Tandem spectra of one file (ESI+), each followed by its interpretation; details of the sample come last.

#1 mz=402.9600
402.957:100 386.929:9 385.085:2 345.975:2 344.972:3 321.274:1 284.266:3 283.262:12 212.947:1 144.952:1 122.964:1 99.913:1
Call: Reads as inorganic or metal-containing ion. This scan alone may not settle the call. (p = 0.77). RT = 2.0 min

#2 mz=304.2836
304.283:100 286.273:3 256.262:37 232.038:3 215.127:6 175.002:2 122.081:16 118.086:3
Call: Tentatively N,N-bis(2-hydroxyethyl)tridecan-1-amine oxide, CCCCCCCCCCCCC[N+]([O-])(CCO)CCO or a related isomer (C17H37NO3, [M+H]+). Likely class: Organonitrogen compounds. (p = 0.66). RT = 0.4 min.
Candidates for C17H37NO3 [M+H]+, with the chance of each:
  N,N-bis(2-hydroxyethyl)tridecan-1-amine oxide, CCCCCCCCCCCCC[N+]([O-])(CCO)CCO: 0.66
  CC(C)CCCCCCCCCC[N+]([O-])(CCO)CCO (in silico): 0.03
  not listed: 0.31
Fragment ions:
  304.283 = precursor
  286.273 = C17H36NO2+ (loss of H2O)
  256.262 = C16H34NO+ (loss of CH4O2)
  122.081 = C4H12NO3+
  118.086 = C5H12NO2+

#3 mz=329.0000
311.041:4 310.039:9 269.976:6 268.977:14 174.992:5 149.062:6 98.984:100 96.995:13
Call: Best ion formula, uncertain: C10H14KN2O4S2+. (p = 0.50). RT = 2.0 min.
Candidates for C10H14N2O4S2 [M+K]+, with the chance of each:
  sultiame, NS(=O)(=O)c1ccc(N2CCCCS2(=O)=O)cc1: 0.42
  not listed: 0.58
Fragment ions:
  149.062 = C6H13O2S+
  98.984 = C2H4KO2+
  96.995 = CH5O3S+

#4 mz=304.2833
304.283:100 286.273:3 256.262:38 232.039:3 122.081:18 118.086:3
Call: Tentatively N,N-bis(2-hydroxyethyl)tridecan-1-amine oxide, CCCCCCCCCCCCC[N+]([O-])(CCO)CCO or a related isomer (C17H37NO3, [M+H]+). Likely class: Organonitrogen compounds. (p = 0.66). RT = 2.5 min.
Candidates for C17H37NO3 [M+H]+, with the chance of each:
  N,N-bis(2-hydroxyethyl)tridecan-1-amine oxide, CCCCCCCCCCCCC[N+]([O-])(CCO)CCO: 0.66
  CC(C)CCCCCCCCCC[N+]([O-])(CCO)CCO (in silico): 0.03
  not listed: 0.31
Fragment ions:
  304.283 = precursor
  286.273 = C17H36NO2+ (loss of H2O)
  256.262 = C16H34NO+ (loss of CH4O2)
  122.081 = C4H12NO3+
  118.086 = C5H12NO2+

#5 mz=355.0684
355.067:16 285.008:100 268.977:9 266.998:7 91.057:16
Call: Reads as siloxane background ion. (p = 0.95). RT = 3.2 min

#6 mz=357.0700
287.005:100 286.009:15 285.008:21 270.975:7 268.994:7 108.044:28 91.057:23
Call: Small ions: 108.044 C6H6NO+. Formula candidates: C18H17N2O2S2+ 0.08. RT = 1.6 min

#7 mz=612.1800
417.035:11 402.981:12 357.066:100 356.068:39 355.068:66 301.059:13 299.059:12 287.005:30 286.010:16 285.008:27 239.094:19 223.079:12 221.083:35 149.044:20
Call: Reads as siloxane background ion. This scan alone may not settle the call. (p = 0.93). RT = 2.7 min

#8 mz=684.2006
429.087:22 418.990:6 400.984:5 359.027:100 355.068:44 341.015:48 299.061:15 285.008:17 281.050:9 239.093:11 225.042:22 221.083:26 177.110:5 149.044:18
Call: Reads as siloxane background ion. (p = 0.95). RT = 0.5 min

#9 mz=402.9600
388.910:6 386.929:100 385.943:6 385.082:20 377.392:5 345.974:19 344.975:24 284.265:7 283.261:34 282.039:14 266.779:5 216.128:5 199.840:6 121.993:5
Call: Reads as inorganic or metal-containing ion. This scan alone may not settle the call. (p = 0.73). RT = 3.0 min

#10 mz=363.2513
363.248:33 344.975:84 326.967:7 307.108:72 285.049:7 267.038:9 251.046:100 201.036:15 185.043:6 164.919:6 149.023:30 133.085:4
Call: Best ion formula, uncertain: C22H35O4+. Some main peaks are unassigned, so the spectrum may be mixed. RT = 0.3 min

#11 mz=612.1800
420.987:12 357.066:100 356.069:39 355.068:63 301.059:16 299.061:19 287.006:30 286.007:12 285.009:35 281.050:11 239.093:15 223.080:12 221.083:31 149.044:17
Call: Small ions: 149.044 C5H9O5+. RT = 1.6 min

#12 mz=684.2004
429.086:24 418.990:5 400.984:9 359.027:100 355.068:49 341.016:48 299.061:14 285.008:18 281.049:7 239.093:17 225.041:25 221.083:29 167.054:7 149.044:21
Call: Reads as siloxane background ion. (p = 0.95). RT = 3.6 min

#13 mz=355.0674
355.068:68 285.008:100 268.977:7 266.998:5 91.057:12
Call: Reads as siloxane background ion. (p = 0.95). RT = 0.0 min

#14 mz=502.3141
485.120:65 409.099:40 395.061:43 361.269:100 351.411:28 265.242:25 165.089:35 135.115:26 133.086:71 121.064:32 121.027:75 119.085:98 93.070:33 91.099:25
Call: Best ion formula, uncertain: C29H44NO6+. This scan alone may not settle the call. RT = 1.4 min

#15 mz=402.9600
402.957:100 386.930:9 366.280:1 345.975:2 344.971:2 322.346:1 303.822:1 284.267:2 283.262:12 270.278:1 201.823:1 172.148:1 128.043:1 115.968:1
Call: Reads as inorganic or metal-containing ion. This scan alone may not settle the call. (p = 0.78). RT = 1.0 min

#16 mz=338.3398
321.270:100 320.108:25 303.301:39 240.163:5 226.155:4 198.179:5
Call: The ion is C22H44NO+. This scan alone may not settle the call. Some main peaks are unassigned, so the spectrum may be mixed. RT = 2.3 min

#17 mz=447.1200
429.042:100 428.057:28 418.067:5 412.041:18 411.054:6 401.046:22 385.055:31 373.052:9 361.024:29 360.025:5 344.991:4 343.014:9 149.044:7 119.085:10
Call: Small ions: 149.044 C5H9O5+, 119.085 C9H11+. RT = 2.7 min

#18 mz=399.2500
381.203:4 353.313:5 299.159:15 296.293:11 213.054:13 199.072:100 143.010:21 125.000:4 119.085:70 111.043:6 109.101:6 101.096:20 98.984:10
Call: Tentatively Tri(butoxyethyl)phosphate, CCCCOCCOP(=O)(OCCOCCCC)OCCOCCCC (C18H39O7P, [M+H]+). Likely class: Organic phosphoric acids and derivatives. (p = 0.62). RT = 0.9 min.
Candidates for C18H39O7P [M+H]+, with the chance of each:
  Tri(butoxyethyl)phosphate, CCCCOCCOP(=O)(OCCOCCCC)OCCOCCCC: 0.62
  tris[1-(2-methylpropoxy)ethyl] phosphate, CC(C)COC(C)OP(=O)(OC(C)OCC(C)C)OC(C)OCC(C)C: 0.05
  tris[2-(2-methylpropoxy)ethyl] phosphate, CC(C)COCCOP(=O)(OCCOCC(C)C)OCCOCC(C)C: 0.03
  not listed: 0.30
Fragment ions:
  299.159 = C12H28O6P+
  199.072 = C6H16O5P+
  143.010 = C2H8O5P+
  125.000 = C2H6O4P+
  119.085 = C9H11+
  111.043 = C6H7O2+
  109.101 = C8H13+
  101.096 = C6H13O+
  98.984 = H4O4P+

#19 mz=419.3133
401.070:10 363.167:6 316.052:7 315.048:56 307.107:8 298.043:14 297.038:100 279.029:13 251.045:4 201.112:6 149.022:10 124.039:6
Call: Best ion formula, uncertain: C26H43O4+. This spectrum alone may not be enough to confirm it. Some main peaks are unassigned, so the spectrum may be mixed. RT = 2.8 min

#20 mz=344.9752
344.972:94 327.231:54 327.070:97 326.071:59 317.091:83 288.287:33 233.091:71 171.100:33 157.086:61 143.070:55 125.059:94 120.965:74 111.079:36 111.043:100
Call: Small ions: 143.070 C7H11O3+, 125.059 C7H9O2+, 111.043 C6H7O2+. RT = 0.4 min

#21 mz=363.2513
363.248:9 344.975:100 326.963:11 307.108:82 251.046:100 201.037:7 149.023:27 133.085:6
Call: Best ion formula, uncertain: C22H35O4+. Some main peaks are unassigned, so the spectrum may be mixed. RT = 2.4 min

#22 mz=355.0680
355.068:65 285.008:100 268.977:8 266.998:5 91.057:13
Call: Reads as siloxane background ion. (p = 0.95). RT = 2.1 min

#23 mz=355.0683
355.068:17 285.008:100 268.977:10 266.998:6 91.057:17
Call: Reads as siloxane background ion. (p = 0.95). RT = 1.1 min

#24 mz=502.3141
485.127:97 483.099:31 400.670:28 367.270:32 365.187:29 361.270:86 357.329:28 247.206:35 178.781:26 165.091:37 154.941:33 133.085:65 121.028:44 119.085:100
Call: Best ion formula, uncertain: C29H44NO6+. This scan alone may not settle the call. RT = 2.5 min

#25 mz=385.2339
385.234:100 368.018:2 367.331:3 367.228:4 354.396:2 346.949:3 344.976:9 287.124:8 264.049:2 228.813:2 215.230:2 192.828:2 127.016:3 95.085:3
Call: Best ion formula, uncertain: C22H34NaO4+. This ion alone may not settle the call. RT = 2.1 min

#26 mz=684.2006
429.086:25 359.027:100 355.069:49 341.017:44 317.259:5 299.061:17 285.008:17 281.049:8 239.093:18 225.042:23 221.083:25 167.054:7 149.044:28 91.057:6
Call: Reads as siloxane background ion. (p = 0.95). RT = 1.5 min

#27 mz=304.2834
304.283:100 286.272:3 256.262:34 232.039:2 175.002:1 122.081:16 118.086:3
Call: Tentatively N,N-bis(2-hydroxyethyl)tridecan-1-amine oxide, CCCCCCCCCCCCC[N+]([O-])(CCO)CCO or a related isomer (C17H37NO3, [M+H]+). (p = 0.52). RT = 1.5 min.
Candidates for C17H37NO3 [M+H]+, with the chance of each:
  N,N-bis(2-hydroxyethyl)tridecan-1-amine oxide, CCCCCCCCCCCCC[N+]([O-])(CCO)CCO: 0.39
  not listed: 0.61
Fragment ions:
  304.283 = precursor
  286.272 = C17H36NO2+ (loss of H2O)
  256.262 = C16H34NO+ (loss of CH4O2)
  122.081 = C4H12NO3+
  118.086 = C5H12NO2+

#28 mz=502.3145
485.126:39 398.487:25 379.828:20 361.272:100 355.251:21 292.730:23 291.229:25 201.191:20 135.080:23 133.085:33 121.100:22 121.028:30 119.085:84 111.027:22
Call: Best ion formula, uncertain: C29H44NO6+. This scan alone may not settle the call. (p = 0.74). RT = 0.4 min.
Fragment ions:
  361.272 = C23H37O3+
  355.251 = C23H33NO2+•
  135.080 = C9H11O+
  121.100 = C9H13+
  121.028 = C7H5O2+
  119.085 = C9H11+

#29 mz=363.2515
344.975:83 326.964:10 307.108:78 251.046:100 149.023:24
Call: Best ion formula, uncertain: C22H35O4+. Some main peaks are unassigned, so the spectrum may be mixed. RT = 1.4 min

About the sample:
Organism or sample type: Homo sapiens
Instrument: LTQ Orbitrap Velos
Preparation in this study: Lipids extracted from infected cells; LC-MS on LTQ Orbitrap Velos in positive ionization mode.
Sample: time: 72 h post-infection; treatment: icSARS-CoV infection; dose: MOI 5; method: lipidomics, positive ionization, LTQ Orbitrap Velos; material: cells; strain: 2B4
Project: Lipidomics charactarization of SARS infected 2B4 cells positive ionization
